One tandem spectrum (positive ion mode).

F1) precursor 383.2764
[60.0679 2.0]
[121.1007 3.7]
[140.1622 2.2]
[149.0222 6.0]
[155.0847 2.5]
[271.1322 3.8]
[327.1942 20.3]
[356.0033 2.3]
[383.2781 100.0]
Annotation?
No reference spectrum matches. Formula: undetermined. Fragments with one fitting formula: 155.0847 C12H11+, 121.1007 C9H13+. Eluted at 21.0 min.

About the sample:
Source given for the study: environmental samples
Mass spectrometer: Q Exactive
Preparation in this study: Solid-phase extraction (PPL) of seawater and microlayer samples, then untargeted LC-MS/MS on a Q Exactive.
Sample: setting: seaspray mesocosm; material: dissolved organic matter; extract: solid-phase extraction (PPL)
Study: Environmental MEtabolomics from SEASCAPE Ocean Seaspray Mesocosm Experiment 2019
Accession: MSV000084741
